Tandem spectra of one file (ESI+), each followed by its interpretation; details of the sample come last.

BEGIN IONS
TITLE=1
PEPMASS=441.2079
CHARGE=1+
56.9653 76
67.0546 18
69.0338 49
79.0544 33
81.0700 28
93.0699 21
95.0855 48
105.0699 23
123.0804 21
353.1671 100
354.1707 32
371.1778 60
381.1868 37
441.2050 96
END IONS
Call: Mass differences fit C2H4O2 to 381.1868. By mass alone: 105.0699 C8H9+, 95.0855 C7H11+, 93.0699 C7H9+, 81.0700 C6H9+, 79.0544 C6H7+, 69.0338 C4H5O+, 67.0546 C5H7+. It comes off at 318 s.

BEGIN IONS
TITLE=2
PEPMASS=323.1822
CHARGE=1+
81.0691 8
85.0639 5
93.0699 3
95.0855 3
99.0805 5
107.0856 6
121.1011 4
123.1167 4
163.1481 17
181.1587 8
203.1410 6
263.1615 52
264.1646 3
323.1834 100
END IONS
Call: Likely formula C16H28O5 ([M+Na]+, ion C16H28NaO5+). (p = 0.78). It comes off at 319 s.
Peak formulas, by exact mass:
- 323.1834: C16H28NaO5+ precursor
- 263.1615: C14H24NaO3+ (loss of C2H4O2)
- 203.1410: C12H20NaO+
- 181.1587: C12H21O+
- 163.1481: C12H19+
- 123.1167: C9H15+
- 107.0856: C8H11+
- 99.0805: C6H11O+
- 95.0855: C7H11+
- 93.0699: C7H9+
- 85.0639: C5H9O+
- 81.0691: C6H9+

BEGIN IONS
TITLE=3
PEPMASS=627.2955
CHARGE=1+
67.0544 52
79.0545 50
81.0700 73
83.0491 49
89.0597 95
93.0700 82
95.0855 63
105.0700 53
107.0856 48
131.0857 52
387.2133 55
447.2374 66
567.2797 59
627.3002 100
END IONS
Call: By mass alone: 131.0857 C10H11+, 107.0856 C8H11+, 105.0700 C8H9+, 95.0855 C7H11+, 93.0700 C7H9+, 89.0597 C4H9O2+, 81.0700 C6H9+, 79.0545 C6H7+, 67.0544 C5H7+. It comes off at 320 s.

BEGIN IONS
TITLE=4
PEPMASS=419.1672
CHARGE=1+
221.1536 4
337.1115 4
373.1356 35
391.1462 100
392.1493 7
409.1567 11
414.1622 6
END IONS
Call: Best ion formula, uncertain: C20H28NaO8+. This ion alone may not settle the call. Much of the strong signal is not assigned to this ion. It comes off at 321 s.

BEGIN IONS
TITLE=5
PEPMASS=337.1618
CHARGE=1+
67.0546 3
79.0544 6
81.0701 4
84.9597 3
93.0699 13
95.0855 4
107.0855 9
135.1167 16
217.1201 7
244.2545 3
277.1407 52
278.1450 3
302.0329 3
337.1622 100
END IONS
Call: Likely formula C16H26O6 ([M+Na]+, ion C16H26NaO6+). (p = 0.72). It comes off at 322 s.
Candidates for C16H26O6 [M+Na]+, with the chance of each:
- 24% CC(=O)OCC(C)C1CC(OC(C)=O)C(C)C1COC(C)=O
- 11% CC(=O)OCC1(C)CCCC(OC(C)=O)C1(C)COC(C)=O
- 8% CC(=O)OC1CC(C)(C(C)C)CC(OC(C)=O)C1OC(C)=O
- 8% CC(=O)OCC(OC(C)=O)C(C)(C)C(C=C(C)C)OC(C)=O
- 49% not listed
Peak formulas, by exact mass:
- 337.1622: C16H26NaO6+ precursor
- 277.1407: C14H22NaO4+ (loss of C2H4O2)
- 217.1201: C12H18NaO2+
- 135.1167: C10H15+
- 107.0855: C8H11+
- 95.0855: C7H11+
- 93.0699: C7H9+
- 81.0701: C6H9+
- 79.0544: C6H7+
- 67.0546: C5H7+

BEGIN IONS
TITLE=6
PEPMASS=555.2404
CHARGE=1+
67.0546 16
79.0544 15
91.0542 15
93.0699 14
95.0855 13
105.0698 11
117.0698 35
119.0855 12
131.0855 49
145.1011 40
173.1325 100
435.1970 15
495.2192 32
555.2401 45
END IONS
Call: Best ion formula, uncertain: C22H44NaO12S+. This ion alone may not settle the call. (p = 0.52). It comes off at 322 s.
Peak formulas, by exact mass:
- 555.2401: C22H44NaO12S+ precursor
- 173.1325: C13H17+
- 145.1011: C11H13+
- 131.0855: C10H11+
- 119.0855: C9H11+
- 117.0698: C9H9+
- 105.0698: C8H9+
- 95.0855: C7H11+
- 93.0699: C7H9+
- 91.0542: C7H7+
- 79.0544: C6H7+
- 67.0546: C5H7+

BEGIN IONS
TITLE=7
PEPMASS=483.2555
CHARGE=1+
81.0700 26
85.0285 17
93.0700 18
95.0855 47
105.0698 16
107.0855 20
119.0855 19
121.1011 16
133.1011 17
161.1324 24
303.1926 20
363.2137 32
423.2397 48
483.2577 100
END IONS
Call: Mass differences fit C6H12O6 to 303.1926. By mass alone: 161.1324 C12H17+, 119.0855 C9H11+, 107.0855 C8H11+, 105.0698 C8H9+, 95.0855 C7H11+, 93.0700 C7H9+, 85.0285 C4H5O2+, 81.0700 C6H9+. It comes off at 323 s.

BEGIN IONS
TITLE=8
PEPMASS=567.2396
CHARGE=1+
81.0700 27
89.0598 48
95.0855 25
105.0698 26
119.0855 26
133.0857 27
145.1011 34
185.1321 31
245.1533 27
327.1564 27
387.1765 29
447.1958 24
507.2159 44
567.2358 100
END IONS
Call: Mass differences fit C6H12O6 to 387.1765. Tentative formulas, best first: C23H39N2O14+ (100% of fragment height). Under C23H39N2O14+: assigned ions: 507.2159 C21H35N2O12+, 447.1958 C19H31N2O10+, 387.1765 C17H27N2O8+, 327.1564 C15H23N2O6+, 245.1533 C16H21O2+, 185.1321 C14H17+, 145.1011 C11H13+, 119.0855 C9H11+, 105.0698 C8H9+, 95.0855 C7H11+, 89.0598 C4H9O2+, 81.0700 C6H9+. It comes off at 323 s.

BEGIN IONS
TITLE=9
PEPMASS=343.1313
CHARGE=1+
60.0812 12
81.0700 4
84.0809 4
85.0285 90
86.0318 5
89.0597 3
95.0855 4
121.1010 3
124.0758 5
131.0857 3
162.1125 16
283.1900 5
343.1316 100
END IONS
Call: By mass alone: 85.0285 C4H5O2+, 60.0812 C3H10N+. Tentative formulas, best first: C15H23N2O5S+ (90% of fragment height). It comes off at 323 s.

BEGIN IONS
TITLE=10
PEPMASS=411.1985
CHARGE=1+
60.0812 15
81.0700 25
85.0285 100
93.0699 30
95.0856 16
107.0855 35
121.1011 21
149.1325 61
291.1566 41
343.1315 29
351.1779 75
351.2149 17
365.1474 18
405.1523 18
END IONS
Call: Mass differences fit C2H4O2 to 351.1779. By mass alone: 149.1325 C11H17+, 107.0855 C8H11+, 95.0856 C7H11+, 93.0699 C7H9+, 85.0285 C4H5O2+, 81.0700 C6H9+, 60.0812 C3H10N+. It comes off at 323 s.

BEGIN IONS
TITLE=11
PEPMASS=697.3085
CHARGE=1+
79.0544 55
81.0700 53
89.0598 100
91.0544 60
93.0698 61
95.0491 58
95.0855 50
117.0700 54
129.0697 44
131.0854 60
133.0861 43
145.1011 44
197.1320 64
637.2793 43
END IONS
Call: By mass alone: 145.1011 C11H13+, 131.0854 C10H11+, 129.0697 C10H9+, 117.0700 C9H9+, 95.0855 C7H11+, 93.0698 C7H9+, 91.0544 C7H7+, 89.0598 C4H9O2+, 81.0700 C6H9+, 79.0544 C6H7+. It comes off at 324 s.

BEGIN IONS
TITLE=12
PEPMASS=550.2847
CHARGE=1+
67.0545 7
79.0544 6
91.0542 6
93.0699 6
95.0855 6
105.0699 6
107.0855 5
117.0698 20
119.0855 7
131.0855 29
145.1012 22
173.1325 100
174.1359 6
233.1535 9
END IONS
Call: Likely formula C25H40O12 ([M+NH4]+, ion C25H44NO12+). (p = 0.79). It comes off at 324 s.
Peak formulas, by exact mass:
- 233.1535: C15H21O2+
- 173.1325: C13H17+
- 145.1012: C11H13+
- 131.0855: C10H11+
- 119.0855: C9H11+
- 117.0698: C9H9+
- 107.0855: C8H11+
- 105.0699: C8H9+
- 95.0855: C7H11+
- 93.0699: C7H9+
- 91.0542: C7H7+
- 79.0544: C6H7+
- 67.0545: C5H7+

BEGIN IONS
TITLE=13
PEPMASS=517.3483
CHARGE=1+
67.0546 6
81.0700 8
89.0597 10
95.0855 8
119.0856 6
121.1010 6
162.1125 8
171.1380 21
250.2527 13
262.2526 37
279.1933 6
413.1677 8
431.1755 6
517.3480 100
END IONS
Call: Likely formula C29H50O6 ([M+Na]+, ion C29H50NaO6+). This ion alone may not settle the call. (p = 0.71). It comes off at 325 s.
Peak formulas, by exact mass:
- 517.3480: C29H50NaO6+ precursor
- 279.1933: C15H28NaO3+
- 171.1380: C10H19O2+
- 119.0856: C9H11+
- 95.0855: C7H11+
- 81.0700: C6H9+
- 67.0546: C5H7+

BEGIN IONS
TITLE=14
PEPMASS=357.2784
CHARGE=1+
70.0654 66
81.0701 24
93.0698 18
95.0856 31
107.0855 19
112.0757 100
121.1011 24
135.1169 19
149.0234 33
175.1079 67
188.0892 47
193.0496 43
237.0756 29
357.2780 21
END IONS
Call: By mass alone: 135.1169 C10H15+, 107.0855 C8H11+, 95.0856 C7H11+, 93.0698 C7H9+, 81.0701 C6H9+, 70.0654 C4H8N+. It comes off at 325 s.

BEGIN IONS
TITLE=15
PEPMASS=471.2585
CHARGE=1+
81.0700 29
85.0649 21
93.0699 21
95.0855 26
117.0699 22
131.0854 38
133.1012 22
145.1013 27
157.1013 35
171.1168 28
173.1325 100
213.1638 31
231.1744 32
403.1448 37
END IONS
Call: Best ion formula, uncertain: C24H39O9+. (p = 0.62). It comes off at 327 s.
Peak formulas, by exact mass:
- 231.1744: C16H23O+
- 213.1638: C16H21+
- 173.1325: C13H17+
- 171.1168: C13H15+
- 157.1013: C12H13+
- 145.1013: C11H13+
- 131.0854: C10H11+
- 117.0699: C9H9+
- 95.0855: C7H11+
- 93.0699: C7H9+
- 85.0649: C5H9O+
- 81.0700: C6H9+

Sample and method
Source: Homo sapiens
Instrument: Q Exactive
Study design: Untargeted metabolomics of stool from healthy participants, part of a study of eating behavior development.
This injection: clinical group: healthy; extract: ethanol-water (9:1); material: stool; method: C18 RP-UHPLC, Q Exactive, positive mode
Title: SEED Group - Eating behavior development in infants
